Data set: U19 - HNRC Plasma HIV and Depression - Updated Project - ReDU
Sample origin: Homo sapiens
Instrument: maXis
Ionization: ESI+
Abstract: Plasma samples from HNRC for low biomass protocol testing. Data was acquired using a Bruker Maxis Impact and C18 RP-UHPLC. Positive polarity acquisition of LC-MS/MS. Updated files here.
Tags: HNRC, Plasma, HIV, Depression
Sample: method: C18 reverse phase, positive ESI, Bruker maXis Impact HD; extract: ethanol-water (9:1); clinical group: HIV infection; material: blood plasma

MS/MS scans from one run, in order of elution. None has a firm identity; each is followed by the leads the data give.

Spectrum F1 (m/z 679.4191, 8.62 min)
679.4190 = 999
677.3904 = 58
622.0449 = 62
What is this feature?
Composition C39H60NaO8+; not identified further. Another ion of the same compound would help confirm this.

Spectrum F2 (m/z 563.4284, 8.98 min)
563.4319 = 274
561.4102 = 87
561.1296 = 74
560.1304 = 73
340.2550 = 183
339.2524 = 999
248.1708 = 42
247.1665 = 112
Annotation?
Ion C32H60NaO6+, likely [M+Na]+ of C32H60O6; structure open. A better scan would help confirm this. Estimated probability 0.72.
Assigned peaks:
- m/z 339.2524 C18H36NaO4+
- m/z 563.4319 C32H60NaO6+ (precursor)

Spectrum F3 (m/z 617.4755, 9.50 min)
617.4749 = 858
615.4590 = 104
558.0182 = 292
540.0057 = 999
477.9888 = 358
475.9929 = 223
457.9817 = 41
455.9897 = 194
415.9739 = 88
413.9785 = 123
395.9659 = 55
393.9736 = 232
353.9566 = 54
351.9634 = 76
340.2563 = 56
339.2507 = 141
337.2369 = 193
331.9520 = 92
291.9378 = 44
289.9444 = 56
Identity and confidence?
Ion formula probably C36H66NaO6+. A better scan would help confirm this. Much of the strong signal is not assigned to this ion.

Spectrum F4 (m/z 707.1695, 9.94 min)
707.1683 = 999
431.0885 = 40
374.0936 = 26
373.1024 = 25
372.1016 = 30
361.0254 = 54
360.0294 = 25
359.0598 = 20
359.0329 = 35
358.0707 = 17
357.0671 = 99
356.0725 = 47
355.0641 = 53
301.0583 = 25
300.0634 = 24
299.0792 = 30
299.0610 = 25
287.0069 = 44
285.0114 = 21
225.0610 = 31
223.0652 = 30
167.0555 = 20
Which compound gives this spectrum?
Likely siloxane background ion. A better scan would help confirm this. Estimated probability 0.93.

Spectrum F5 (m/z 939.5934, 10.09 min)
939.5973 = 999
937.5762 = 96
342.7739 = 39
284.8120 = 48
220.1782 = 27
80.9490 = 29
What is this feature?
Ion formula probably C49H89NaO13P+. A better scan would help confirm this.

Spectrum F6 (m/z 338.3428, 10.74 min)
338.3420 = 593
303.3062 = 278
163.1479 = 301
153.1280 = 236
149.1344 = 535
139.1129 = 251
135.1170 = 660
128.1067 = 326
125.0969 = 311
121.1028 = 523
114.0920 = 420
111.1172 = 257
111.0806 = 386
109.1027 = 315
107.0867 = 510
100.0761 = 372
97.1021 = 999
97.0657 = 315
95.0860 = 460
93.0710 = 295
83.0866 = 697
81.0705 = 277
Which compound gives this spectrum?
Ion C22H44NO+, likely [M+H]+ of C22H43NO; structure open. Likely class: Fatty Acyls. Estimated probability 0.96.
Assigned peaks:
- m/z 81.0705 C6H9+
- m/z 83.0866 C6H11+
- m/z 93.0710 C7H9+
- m/z 95.0860 C7H11+
- m/z 97.0657 C6H9O+
- m/z 97.1021 C7H13+
- m/z 100.0761 C5H10NO+
- m/z 107.0867 C8H11+
- m/z 109.1027 C8H13+
- m/z 111.0806 C7H11O+
- m/z 111.1172 C8H15+
- m/z 114.0920 C6H12NO+
- m/z 121.1028 C9H13+
- m/z 125.0969 C8H13O+
- m/z 135.1170 C10H15+
- m/z 139.1129 C9H15O+ loss of C13H29N
- m/z 153.1280 C10H17O+ loss of C12H27N
- m/z 303.3062 C22H39+ loss of H2O + NH3
- m/z 338.3420 C22H44NO+ (precursor)

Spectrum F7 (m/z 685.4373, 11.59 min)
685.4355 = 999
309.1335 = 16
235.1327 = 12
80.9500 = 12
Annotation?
Ion formula probably C42H63NaO4P+. Another ion of the same compound would help confirm this.

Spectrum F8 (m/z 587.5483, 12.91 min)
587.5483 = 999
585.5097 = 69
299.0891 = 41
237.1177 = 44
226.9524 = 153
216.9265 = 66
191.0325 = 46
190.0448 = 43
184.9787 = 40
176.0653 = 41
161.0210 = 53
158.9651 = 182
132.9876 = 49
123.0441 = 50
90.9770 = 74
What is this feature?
Likely inorganic or metal-containing ion. A better scan would help confirm this. Estimated probability 0.78.

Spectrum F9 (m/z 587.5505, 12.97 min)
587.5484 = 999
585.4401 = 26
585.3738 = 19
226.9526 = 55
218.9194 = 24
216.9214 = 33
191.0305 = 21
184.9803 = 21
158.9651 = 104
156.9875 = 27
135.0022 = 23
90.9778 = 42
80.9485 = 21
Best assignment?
Likely inorganic or metal-containing ion. Estimated probability 0.80.

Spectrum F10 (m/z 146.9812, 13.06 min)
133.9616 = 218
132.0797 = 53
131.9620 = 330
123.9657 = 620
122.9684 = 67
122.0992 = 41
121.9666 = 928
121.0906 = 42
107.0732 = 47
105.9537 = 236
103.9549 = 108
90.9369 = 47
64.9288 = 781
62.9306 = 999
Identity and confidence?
Likely inorganic or metal-containing ion. Estimated probability 0.80.

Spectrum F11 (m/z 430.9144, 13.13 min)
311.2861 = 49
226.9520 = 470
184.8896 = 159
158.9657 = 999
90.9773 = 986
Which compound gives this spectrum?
Likely salt cluster ion: C6H6O12Na7+. Estimated probability 0.84.

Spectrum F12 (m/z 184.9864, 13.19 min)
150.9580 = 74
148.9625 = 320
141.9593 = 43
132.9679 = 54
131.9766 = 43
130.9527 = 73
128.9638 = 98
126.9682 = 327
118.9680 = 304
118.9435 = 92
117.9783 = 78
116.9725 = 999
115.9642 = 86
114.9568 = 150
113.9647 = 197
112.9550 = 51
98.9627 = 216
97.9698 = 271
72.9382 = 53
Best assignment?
Likely inorganic or metal-containing ion. Estimated probability 0.80.

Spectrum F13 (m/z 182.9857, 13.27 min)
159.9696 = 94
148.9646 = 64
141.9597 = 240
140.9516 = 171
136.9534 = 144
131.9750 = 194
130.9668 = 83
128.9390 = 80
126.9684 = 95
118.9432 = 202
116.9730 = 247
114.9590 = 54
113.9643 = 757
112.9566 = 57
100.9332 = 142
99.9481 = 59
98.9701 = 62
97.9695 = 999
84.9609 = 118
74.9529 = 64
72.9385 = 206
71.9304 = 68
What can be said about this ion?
Likely inorganic or metal-containing ion. Estimated probability 0.80.

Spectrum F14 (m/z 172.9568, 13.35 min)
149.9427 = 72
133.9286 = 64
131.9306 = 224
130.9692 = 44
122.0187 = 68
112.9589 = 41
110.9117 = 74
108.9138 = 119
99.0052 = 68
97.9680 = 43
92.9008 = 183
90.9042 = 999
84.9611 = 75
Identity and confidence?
Likely inorganic or metal-containing ion. Estimated probability 0.80.
